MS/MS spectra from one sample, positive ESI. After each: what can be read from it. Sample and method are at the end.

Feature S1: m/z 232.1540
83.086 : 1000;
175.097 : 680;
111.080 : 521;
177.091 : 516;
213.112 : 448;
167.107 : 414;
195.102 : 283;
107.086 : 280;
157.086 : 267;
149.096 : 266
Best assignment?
Likely formula C11H18O4 ([M+NH4]+, ion C11H22NO4+). Estimated probability 0.81. Elutes at 2.1 min.
Assigned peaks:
  m/z 175.097 C8H15O4+
  m/z 167.107 C10H15O2+
  m/z 157.086 C8H13O3+
  m/z 149.096 C10H13O+
  m/z 111.080 C7H11O+
  m/z 107.086 C8H11+
  m/z 83.086 C6H11+

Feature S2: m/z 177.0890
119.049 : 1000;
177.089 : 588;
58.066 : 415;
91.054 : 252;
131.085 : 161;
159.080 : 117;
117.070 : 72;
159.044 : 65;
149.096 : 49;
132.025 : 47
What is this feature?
Fragments with one fitting formula: 131.085 C10H11+, 58.066 C3H8N+. Elutes at 2.1 min.

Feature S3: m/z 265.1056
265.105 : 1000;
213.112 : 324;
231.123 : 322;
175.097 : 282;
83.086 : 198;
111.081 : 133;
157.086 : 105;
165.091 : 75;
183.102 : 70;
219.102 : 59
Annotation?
Ion formula probably C12H18NaO5+. This ion alone may not settle the call. Estimated probability 0.81. Elutes at 2.1 min.
Assigned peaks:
  m/z 265.105 precursor
  m/z 213.112 C11H17O4+
  m/z 183.102 C10H15O3+
  m/z 175.097 C8H15O4+
  m/z 165.091 C10H13O2+
  m/z 157.086 C8H13O3+
  m/z 111.081 C7H11O+
  m/z 83.086 C6H11+

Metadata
Organism: Mus musculus
Acquired on: Q Exactive
Preparation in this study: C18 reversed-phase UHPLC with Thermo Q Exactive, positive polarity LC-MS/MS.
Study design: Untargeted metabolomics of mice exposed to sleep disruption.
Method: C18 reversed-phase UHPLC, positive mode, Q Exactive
Strain: C57BL/6N
Treatment: sleep disruption (group not specified)
Study: ONR MouseStudy
Keywords: Sleep disruption
MassIVE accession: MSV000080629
